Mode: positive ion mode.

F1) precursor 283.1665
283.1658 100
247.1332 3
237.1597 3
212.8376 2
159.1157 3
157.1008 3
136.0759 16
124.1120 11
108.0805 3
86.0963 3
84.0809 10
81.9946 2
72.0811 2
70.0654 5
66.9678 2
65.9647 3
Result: Small ions: 136.0759 C8H10NO+, 124.1120 C8H14N+, 108.0805 C7H10N+, 84.0809 C5H10N+, 70.0654 C4H8N+. Often a marker: 136.0759 (tyrosine immonium), 84.0809 (lysine or pipecolate immonium), 70.0654 (proline immonium); isomers are possible. Retention 153 s.

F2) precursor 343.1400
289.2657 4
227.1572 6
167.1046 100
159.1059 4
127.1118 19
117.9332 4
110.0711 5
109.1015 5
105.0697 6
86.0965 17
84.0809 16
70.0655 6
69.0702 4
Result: Small ions: 127.1118 C8H15O+, 105.0697 C8H9+, 86.0965 C5H12N+, 84.0809 C5H10N+, 70.0655 C4H8N+. Often a marker: 86.0965 (leucine or isoleucine immonium), 84.0809 (lysine or pipecolate immonium); isomers are possible. Retention 137 s.

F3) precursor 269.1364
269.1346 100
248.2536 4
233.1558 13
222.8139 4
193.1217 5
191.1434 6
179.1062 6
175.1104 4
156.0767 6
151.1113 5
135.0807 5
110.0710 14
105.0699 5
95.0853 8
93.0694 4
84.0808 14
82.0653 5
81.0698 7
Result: Small ions: 156.0767 C6H10N3O2+, 110.0710 C5H8N3+, 95.0853 C7H11+, 84.0808 C5H10N+, 81.0698 C6H9+. Often a marker: 110.0710 (histidine immonium), 84.0808 (lysine or pipecolate immonium); isomers are possible. Retention 145 s.

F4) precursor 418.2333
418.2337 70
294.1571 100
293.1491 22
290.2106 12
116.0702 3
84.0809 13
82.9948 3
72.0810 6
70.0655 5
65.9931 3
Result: Candidate ion formulas, none certain: C22H32N3O5+ 0.59. If right, neutral C22H31N3O5, [M+H]+. Assuming C22H32N3O5+: assigned ions: 293.1491 C15H21N2O4+, 84.0809 C5H10N+. Retention 186 s.

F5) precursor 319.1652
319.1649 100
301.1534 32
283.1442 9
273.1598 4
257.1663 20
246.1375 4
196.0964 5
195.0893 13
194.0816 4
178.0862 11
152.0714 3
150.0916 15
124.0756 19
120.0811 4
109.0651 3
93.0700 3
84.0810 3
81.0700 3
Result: Mass differences fit 2 H2O to 283.1442, CH2O2 to 273.1598. Composition C17H23N2O4+; not identified further. (p = 0.98). Retention 185 s.

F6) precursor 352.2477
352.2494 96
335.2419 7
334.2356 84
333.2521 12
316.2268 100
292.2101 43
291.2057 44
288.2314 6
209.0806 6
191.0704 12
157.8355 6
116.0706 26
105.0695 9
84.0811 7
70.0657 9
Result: Mass differences fit 2 H2O to 316.2268. Ion C20H34NO4+, likely [M+H]+ of C20H33NO4; structure open. Retention 185 s.

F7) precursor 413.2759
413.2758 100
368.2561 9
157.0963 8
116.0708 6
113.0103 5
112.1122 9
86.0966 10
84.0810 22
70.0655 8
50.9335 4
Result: Mass differences fit CH3NO to 368.2561. Small ions: 116.0708 C5H10NO2+, 112.1122 C7H14N+, 86.0966 C5H12N+, 84.0810 C5H10N+, 70.0655 C4H8N+. Often a marker: 86.0966 (leucine or isoleucine immonium), 84.0810 (lysine or pipecolate immonium), 70.0655 (proline immonium); isomers are possible. Candidate ion formulas, none certain: C20H37N4O5+ 0.47. Retention 130 s.

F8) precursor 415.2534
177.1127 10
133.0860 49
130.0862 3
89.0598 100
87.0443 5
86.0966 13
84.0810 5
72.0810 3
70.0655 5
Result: Small ions: 133.0860 C6H13O3+, 89.0598 C4H9O2+, 87.0443 C4H7O2+, 86.0966 C5H12N+, 84.0810 C5H10N+. Often a marker: 133.0860 (polyethylene glycol unit), 89.0598 (polyethylene glycol unit); isomers are possible. Retention 158 s.

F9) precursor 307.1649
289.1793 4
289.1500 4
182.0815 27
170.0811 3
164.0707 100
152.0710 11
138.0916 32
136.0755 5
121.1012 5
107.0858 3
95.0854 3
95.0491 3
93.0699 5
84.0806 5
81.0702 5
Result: Peaks explained: 164.0707 C9H10NO2+, 138.0916 C8H12NO+. Tentative composition C16H23N2O4+. (p = 0.72). Retention 181 s.

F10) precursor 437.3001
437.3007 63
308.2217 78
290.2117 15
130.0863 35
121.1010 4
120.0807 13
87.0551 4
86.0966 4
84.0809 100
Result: Candidate ion formulas, none certain: C24H41N2O5+ 0.81. Assuming C24H41N2O5+: assigned ions: 308.2217 C18H30NO3+, 290.2117 C18H28NO2+, 130.0863 C6H12NO2+, 84.0809 C5H10N+. Retention 197 s.

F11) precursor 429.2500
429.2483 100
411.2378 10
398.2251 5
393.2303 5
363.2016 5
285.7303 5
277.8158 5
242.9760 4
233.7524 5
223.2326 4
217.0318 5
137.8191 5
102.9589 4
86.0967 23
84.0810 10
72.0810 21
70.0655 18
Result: Mass differences fit 2 H2O to 393.2303. Tentative composition C23H33N4O4+. Another ion of the same compound would help confirm this. (p = 0.65). Retention 179 s.

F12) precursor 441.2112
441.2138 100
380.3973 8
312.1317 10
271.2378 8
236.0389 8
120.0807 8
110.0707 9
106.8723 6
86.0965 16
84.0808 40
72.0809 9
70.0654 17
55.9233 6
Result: Small ions: 110.0707 C5H8N3+, 86.0965 C5H12N+, 84.0808 C5H10N+, 72.0809 C4H10N+, 70.0654 C4H8N+. Often a marker: 110.0707 (histidine immonium), 86.0965 (leucine or isoleucine immonium), 84.0808 (lysine or pipecolate immonium); isomers are possible. Retention 150 s.

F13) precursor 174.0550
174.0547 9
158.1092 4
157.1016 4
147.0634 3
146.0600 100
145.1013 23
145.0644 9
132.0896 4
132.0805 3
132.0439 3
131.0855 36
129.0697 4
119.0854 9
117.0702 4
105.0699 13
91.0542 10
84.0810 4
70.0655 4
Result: Mass differences fit CO to 146.0600. Tentative composition C10H8NO2+. This spectrum alone may not be enough to confirm it. (p = 0.82). Retention 193 s.
Structure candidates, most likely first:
- (2-oxo-2,3-dihydro-1H-indol-3-yl)acetic acid, O=C(O)CC1C(O)=Nc2ccccc21 as [M+H-H2O]+ 13%
- N-Phenylmaleimide, O=C1C=CC(=O)N1c1ccccc1 as [M+H]+ 6%
- 2-quinolinecarboxylic acid, O=C(O)c1ccc2ccccc2n1 as [M+H]+ 3%
- something else 78%

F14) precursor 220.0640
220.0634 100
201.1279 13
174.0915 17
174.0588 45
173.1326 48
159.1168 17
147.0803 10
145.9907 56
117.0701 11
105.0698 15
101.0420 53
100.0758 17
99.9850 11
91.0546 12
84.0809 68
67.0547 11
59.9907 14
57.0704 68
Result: Mass differences fit CH2O2 to 174.0588. Ion C8H14NO4S+, likely [M+H]+ of C8H13NO4S; structure open. A better scan would help confirm this. (p = 0.92). Retention 170 s.

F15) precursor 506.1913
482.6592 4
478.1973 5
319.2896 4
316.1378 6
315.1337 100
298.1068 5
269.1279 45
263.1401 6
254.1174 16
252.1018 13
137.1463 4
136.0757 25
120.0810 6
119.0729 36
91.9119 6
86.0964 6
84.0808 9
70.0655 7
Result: Main product ions: 315.1337 C17H19N2O4+, 269.1279 C16H17N2O2+, 254.1174 C16H16NO2+, 252.1018 C16H14NO2+, 136.0757 C8H10NO+, 84.0808 C5H10N+. Ion C27H28N3O7+, likely [M+H]+ of C27H27N3O7; structure open. (p = 0.87). Retention 148 s.

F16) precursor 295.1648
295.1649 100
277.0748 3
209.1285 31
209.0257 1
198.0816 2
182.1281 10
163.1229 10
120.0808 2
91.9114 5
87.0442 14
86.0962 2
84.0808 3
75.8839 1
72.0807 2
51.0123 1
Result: Mass differences fit C5H8O4 to 163.1229. Likely H-Tyr-Ile-OH, CCC(C)C(NC(=O)C(N)Cc1ccc(O)cc1)C(=O)O or a close isomer (C15H22N2O4, [M+H]+). Class: Carboxylic acids and derivatives. A better scan would help confirm this. (p = 0.82). Retention 145 s.
Structure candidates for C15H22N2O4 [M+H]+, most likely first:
- H-Tyr-Ile-OH, CCC(C)C(NC(=O)C(N)Cc1ccc(O)cc1)C(=O)O 13%
- H-Tyr-Leu-OH, CC(C)CC(NC(=O)C(N)Cc1ccc(O)cc1)C(=O)O 7%
- something else 80%

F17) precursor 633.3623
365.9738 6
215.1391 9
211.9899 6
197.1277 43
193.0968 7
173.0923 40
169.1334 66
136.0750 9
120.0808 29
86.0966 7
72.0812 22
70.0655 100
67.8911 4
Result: Ion C31H49N6O8+, likely [M+H]+ of C31H48N6O8; structure open. Class: Polypeptides. (p = 0.89). Retention 186 s.
Structure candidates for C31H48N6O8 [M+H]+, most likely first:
- CC(C)C(NC(=O)C(NC(=O)C(NC(=O)C1CCCN1C(=O)C(Cc1ccc(O)cc1)NC(=O)CN)C(C)C)C(C)C)C(=O)O (in silico) 22%
- something else 78%

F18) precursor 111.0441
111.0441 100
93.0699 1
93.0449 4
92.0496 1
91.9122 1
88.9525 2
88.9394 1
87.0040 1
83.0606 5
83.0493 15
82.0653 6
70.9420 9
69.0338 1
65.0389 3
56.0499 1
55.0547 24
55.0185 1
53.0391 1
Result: Mass differences fit CO to 83.0493, CH2O2 to 65.0389. Ion C6H7O2+, likely [M+H]+ of C6H6O2; structure open. (p = 0.71). Retention 133 s.
Structure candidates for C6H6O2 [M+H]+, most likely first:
- Hydroquinone, Oc1ccc(O)cc1 11%
- Resorcinol, Oc1cccc(O)c1 11%
- 2H-pyran-4-carbaldehyde, O=CC1=CCOC=C1 4%
- Catechol, Oc1ccccc1O 4%
- something else 70%

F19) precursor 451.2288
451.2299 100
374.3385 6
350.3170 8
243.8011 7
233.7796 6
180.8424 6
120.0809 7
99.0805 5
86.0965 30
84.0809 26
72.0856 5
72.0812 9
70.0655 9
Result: Small ions: 120.0809 C8H10N+, 86.0965 C5H12N+, 84.0809 C5H10N+, 72.0812 C4H10N+, 70.0655 C4H8N+. Often a marker: 120.0809 (phenylalanine immonium), 86.0965 (leucine or isoleucine immonium), 84.0809 (lysine or pipecolate immonium); isomers are possible. Candidate ion formulas, none certain: C19H35N2O10+ 0.11. Retention 179 s.

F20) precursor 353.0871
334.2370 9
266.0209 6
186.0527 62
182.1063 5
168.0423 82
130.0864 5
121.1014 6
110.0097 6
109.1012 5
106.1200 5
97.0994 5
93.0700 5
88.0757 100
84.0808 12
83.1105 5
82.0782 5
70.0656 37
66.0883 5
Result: Reads as metal adduct ion. (p = 0.54). Retention 189 s.

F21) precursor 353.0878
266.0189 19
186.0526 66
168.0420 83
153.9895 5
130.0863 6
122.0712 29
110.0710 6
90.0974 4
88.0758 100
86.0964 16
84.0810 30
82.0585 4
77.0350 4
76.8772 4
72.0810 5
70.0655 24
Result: Reads as metal adduct ion. (p = 0.54). Retention 134 s.

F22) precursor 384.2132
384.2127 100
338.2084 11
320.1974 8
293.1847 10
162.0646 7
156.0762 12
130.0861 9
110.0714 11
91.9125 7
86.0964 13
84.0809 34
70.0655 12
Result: Mass differences fit CH2O2 to 338.2084, CH2O2 + H2O to 320.1974. Ion C18H30N3O6+, likely [M+H]+ of C18H29N3O6; structure open. (p = 0.70). Retention 133 s.
Structure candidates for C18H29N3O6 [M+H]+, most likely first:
- CCCNC(=O)C1OC1C(=O)NC(C(=O)N1CCCC1C(=O)O)C(C)CC 18%
- something else 82%

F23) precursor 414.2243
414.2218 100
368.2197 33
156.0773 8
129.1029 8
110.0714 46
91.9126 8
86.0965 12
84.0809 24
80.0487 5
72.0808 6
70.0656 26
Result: Mass differences fit CH2O2 to 368.2197. Small ions: 129.1029 C6H13N2O+, 110.0714 C5H8N3+, 86.0965 C5H12N+, 84.0809 C5H10N+, 70.0656 C4H8N+. Often a marker: 110.0714 (histidine immonium), 86.0965 (leucine or isoleucine immonium), 84.0809 (lysine or pipecolate immonium); isomers are possible. Candidate ion formulas, none certain: C19H32N3O7+ 0.35. Retention 147 s.

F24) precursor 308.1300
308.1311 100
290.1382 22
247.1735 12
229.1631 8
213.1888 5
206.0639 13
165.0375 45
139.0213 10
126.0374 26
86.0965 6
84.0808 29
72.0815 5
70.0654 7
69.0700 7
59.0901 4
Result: Small ions: 86.0965 C5H12N+, 84.0808 C5H10N+, 70.0654 C4H8N+, 69.0700 C5H9+. Often a marker: 84.0808 (lysine or pipecolate immonium), 70.0654 (proline immonium); isomers are possible. Candidate ion formulas, none certain: C16H22NO3S+ 0.26. Retention 134 s.

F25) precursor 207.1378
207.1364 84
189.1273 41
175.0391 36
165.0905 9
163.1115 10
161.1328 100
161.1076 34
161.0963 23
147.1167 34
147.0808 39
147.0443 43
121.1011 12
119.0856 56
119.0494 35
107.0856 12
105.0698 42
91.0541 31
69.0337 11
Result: Mass differences fit H2O to 189.1273, CH2O2 to 161.1328, C2H6O to 161.0963, C2H4O2 to 147.1167. Small ions: 161.1328 C12H17+, 161.1076 C10H13N2+, 147.1167 C11H15+, 119.0856 C9H11+, 105.0698 C8H9+. Retention 143 s.

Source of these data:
Organism: Mus musculus
Acquired on: Q Exactive
Method: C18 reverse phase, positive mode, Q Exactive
Strain: C57BL/6N
Treatment: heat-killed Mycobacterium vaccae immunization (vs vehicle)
Time: day -1
Setting: chronic disruption of rhythms
Latitude and longitude as deposited: 40.10 N, 107.25 W
Material: feces
Social defeat: SD
Title: ONR Primary - Stool
Repository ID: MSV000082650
